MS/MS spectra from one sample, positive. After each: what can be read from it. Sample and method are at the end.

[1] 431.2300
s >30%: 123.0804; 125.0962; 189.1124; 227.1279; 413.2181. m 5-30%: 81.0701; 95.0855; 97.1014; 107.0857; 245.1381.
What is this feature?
Peaks explained: 227.1279 C12H19O4+, 125.0962 C8H13O+, 123.0804 C8H11O+. Best ion formula, uncertain: C21H35O9+. Observed at 3.8 min.

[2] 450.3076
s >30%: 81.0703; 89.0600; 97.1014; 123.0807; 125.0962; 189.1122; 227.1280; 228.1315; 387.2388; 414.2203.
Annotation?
Fragments with one fitting formula: 97.1014 C7H13+, 89.0600 C4H9O2+, 81.0703 C6H9+. Often a marker: 89.0600 (polyethylene glycol unit); isomers are possible. Ranked ion formulas (unconfirmed): C22H44NO8+ (80% of fragment height). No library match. Observed at 3.8 min.

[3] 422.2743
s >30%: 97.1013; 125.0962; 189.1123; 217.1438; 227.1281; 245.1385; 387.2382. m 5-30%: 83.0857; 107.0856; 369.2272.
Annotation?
Precursor loses H2O + NH3 to 387.2382. Fragment formulas: 387.2382 C20H35O7+, 189.1123 C9H17O4+, 125.0962 C8H13O+. Best ion formula, uncertain: C20H40NO8+. Observed at 3.8 min.

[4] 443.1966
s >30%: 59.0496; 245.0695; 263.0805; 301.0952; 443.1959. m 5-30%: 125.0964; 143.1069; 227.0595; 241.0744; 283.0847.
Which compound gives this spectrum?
Fragments with one fitting formula: 59.0496 C3H7O+. Formula: undetermined. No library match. Observed at 3.8 min.

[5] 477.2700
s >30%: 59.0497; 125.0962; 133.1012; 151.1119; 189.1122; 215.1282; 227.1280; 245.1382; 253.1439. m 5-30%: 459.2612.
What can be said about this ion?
Precursor loses H2O to 459.2612. Best ion formula, uncertain: C23H41O10+. Another ion of the same compound would help confirm this. Estimated probability 0.68. Observed at 3.8 min.

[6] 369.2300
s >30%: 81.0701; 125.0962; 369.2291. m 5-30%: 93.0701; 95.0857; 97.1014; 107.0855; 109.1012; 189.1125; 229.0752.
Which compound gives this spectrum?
Main product ions: 125.0962 C8H13O+, 109.1012 C8H13+, 107.0855 C8H11+, 81.0701 C6H9+. Best ion formula, uncertain: C20H33O6+. Estimated probability 0.64. Observed at 3.9 min.

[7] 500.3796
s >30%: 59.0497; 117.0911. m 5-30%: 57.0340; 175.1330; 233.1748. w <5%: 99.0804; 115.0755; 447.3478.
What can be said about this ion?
Likely PPG (8), CC(O)COC(C)COC(C)COC(C)COC(C)COC(C)COC(C)COC(C)CO (C24H50O9, [M+NH4]+). Estimated probability 0.72. Observed at 3.9 min.
Chance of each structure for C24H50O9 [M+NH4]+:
PPG (8), CC(O)COC(C)COC(C)COC(C)COC(C)COC(C)COC(C)COC(C)CO, p=0.72
CC(O)COC(C)COC(C)COC(C)COCC(C)OCC(C)OCC(C)OCC(C)O, p=0.06
something else, p=0.22

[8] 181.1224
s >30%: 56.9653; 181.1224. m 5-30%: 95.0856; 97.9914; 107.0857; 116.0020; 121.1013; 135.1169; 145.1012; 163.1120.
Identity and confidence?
Precursor loses H2O to 163.1120, 2 H2O to 145.1012, CH2O2 to 135.1169, C2H4O2 to 121.1013. Assigned ions: 163.1120 C11H15O+, 145.1012 C11H13+, 135.1169 C10H15+, 121.1013 C9H13+, 107.0857 C8H11+, 95.0856 C7H11+. Composition C11H17O2+; not identified further. Estimated probability 1.00. Observed at 3.9 min.

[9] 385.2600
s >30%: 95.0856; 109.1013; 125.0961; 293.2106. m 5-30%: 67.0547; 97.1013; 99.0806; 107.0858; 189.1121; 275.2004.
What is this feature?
Best ion formula, uncertain: C21H37O6+. Estimated probability 0.56. Observed at 3.9 min.

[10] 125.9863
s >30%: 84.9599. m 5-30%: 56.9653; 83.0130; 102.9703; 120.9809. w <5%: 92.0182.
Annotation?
Reads as calcium adduct ion (CaC3H4NO2+). Estimated probability 0.65. Observed at 3.9 min.

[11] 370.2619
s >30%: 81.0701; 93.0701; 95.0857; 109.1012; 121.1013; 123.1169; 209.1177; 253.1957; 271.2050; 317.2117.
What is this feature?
Best ion formula, uncertain: C20H36NO5+. Estimated probability 0.59. Observed at 3.9 min.

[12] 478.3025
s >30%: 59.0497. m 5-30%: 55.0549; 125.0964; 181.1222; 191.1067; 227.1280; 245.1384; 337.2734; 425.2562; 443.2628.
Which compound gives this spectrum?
Likely formula C23H40O9 ([M+NH4]+, ion C23H44NO9+). Estimated probability 0.83. Observed at 3.9 min.

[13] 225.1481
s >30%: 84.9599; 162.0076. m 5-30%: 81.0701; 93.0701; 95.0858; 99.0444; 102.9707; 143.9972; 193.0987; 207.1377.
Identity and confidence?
Precursor loses H2O to 207.1377. Fragments: 207.1377 C13H19O2+, 99.0444 C5H7O2+, 95.0858 C7H11+, 93.0701 C7H9+. Likely formula C13H20O3 ([M+H]+, ion C13H21O3+). Much of the strong signal is not assigned to this ion. Observed at 3.9 min.

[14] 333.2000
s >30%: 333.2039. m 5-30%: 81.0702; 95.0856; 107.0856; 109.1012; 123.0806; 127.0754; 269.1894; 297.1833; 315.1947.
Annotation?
Fragments with one fitting formula: 109.1012 C8H13+, 107.0856 C8H11+, 95.0856 C7H11+, 81.0702 C6H9+. Formula: undetermined. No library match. Observed at 3.9 min.

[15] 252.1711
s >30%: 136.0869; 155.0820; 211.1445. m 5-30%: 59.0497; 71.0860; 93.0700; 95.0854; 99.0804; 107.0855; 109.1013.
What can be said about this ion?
Fragments with one fitting formula: 109.1013 C8H13+, 107.0855 C8H11+, 95.0854 C7H11+, 93.0700 C7H9+, 71.0860 C5H11+. Ranked ion formulas (unconfirmed): C13H22N3O2+ (100% of fragment height). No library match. Observed at 3.9 min.

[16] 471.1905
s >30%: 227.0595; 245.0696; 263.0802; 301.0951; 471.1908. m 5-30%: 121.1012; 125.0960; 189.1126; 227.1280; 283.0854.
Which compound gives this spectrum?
Fragments with one fitting formula: 121.1012 C9H13+. Formula: undetermined. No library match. Observed at 4.0 min.

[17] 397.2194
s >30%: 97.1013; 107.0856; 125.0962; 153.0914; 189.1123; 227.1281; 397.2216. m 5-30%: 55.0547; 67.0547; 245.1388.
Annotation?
Best ion formula, uncertain: C19H34NaO7+. Another ion of the same compound would help confirm this. Estimated probability 0.85. Observed at 4.0 min.

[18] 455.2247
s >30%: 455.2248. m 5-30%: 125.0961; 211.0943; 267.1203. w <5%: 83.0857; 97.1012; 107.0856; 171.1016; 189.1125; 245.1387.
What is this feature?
Best ion formula, uncertain: C21H36NaO9+. Observed at 4.0 min.

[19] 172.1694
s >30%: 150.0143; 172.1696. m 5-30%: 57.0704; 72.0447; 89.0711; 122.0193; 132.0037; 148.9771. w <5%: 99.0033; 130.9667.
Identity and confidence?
Composition C10H22NO+; not identified further. Observed at 4.0 min.

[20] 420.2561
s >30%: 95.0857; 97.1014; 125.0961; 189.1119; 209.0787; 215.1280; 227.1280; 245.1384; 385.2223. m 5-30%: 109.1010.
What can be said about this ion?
Best ion formula, uncertain: C20H38NO8+. Observed at 4.0 min.

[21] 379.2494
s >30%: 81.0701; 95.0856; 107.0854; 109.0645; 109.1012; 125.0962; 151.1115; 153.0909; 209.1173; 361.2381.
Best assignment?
Precursor loses H2O to 361.2381. Likely formula C22H34O5 ([M+H]+, ion C22H35O5+). Estimated probability 0.81. Observed at 4.0 min.

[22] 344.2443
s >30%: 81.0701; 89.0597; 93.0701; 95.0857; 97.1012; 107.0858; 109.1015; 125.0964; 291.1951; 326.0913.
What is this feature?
Likely formula C18H30O5 ([M+NH4]+, ion C18H34NO5+). Estimated probability 0.92. Observed at 4.0 min.

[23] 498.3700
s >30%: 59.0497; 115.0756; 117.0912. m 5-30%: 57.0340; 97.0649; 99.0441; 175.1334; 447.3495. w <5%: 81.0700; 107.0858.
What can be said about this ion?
Fragments with one fitting formula: 59.0497 C3H7O+, 57.0340 C3H5O+. Ranked ion formulas (unconfirmed): C28H53NO4P+ (100% of fragment height). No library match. Observed at 4.0 min.

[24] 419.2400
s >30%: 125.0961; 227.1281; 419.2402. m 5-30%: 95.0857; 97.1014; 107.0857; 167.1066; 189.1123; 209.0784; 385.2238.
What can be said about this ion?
Fragments with one fitting formula: 107.0857 C8H11+, 97.1014 C7H13+, 95.0857 C7H11+. Formula: undetermined. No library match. Observed at 4.0 min.

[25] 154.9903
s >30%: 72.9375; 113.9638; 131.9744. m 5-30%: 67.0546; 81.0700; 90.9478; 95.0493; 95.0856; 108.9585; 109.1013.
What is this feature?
Reads as inorganic or metal-containing ion. Estimated probability 0.80. Observed at 4.0 min.

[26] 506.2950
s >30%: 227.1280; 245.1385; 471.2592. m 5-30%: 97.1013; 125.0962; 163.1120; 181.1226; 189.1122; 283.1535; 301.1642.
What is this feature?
Precursor loses H2O + NH3 to 471.2592. Best ion formula, uncertain: C24H44NO10+. Estimated probability 0.88. Observed at 4.0 min.

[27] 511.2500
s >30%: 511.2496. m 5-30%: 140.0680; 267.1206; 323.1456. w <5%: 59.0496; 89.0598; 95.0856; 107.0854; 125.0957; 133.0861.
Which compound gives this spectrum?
Best ion formula, uncertain: C24H40NaO10+. A better scan would help confirm this. Estimated probability 0.68. Observed at 4.0 min.

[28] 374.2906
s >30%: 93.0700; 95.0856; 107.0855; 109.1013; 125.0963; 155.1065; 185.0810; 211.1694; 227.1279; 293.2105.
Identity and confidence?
Likely formula C20H36O5 ([M+NH4]+, ion C20H40NO5+). A better scan would help confirm this. Estimated probability 0.74. Observed at 4.1 min.

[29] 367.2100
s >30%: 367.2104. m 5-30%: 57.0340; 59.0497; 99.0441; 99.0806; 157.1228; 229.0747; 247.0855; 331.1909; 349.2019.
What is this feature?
Precursor loses 2 H2O to 331.1909. Composition C20H31O6+; not identified further. A better scan would help confirm this. Estimated probability 0.91. Observed at 4.1 min.

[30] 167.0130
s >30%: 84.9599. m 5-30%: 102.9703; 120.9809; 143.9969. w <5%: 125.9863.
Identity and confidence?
Reads as inorganic or metal-containing ion. Estimated probability 0.80. Observed at 4.1 min.

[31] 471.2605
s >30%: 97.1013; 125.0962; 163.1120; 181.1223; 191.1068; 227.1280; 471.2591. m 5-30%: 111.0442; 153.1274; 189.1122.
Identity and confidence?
Best ion formula, uncertain: C24H39O9+. Estimated probability 0.88. Observed at 4.1 min.

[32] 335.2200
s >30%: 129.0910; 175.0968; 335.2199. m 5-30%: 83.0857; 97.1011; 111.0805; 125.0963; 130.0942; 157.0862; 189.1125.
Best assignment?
Assigned ions: 189.1125 C9H17O4+, 175.0968 C8H15O4+, 129.0910 C7H13O2+, 125.0963 C8H13O+, 111.0805 C7H11O+, 83.0857 C6H11+. Best ion formula, uncertain: C20H31O4+. Estimated probability 0.64. Observed at 4.1 min.

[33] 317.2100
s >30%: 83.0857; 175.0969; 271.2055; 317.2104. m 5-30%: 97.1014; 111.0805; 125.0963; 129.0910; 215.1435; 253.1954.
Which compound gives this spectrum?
Precursor loses CH2O2 to 271.2055, CH2O2 + H2O to 253.1954. Main product ions: 271.2055 C19H27O+, 83.0857 C6H11+. Best ion formula, uncertain: C20H29O3+. Estimated probability 0.80. Observed at 4.1 min.

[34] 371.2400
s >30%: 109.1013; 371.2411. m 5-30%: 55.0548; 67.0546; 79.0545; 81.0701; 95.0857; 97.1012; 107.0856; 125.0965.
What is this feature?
Likely formula C18H36O6 ([M+Na]+, ion C18H36NaO6+). Another ion of the same compound would help confirm this. Estimated probability 0.86. Observed at 4.1 min.

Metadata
Organism: Homo sapiens
MS platform: Q Exactive
Preparation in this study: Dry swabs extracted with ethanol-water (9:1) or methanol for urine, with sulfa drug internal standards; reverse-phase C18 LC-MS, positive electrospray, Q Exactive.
Clinical group: healthy
Extract: ethanol-water (9:1)
Material: nasal cavity
Method: C18 positive ESI, Q Exactive
Title: Amerindians UrbanizationGradient
Accession: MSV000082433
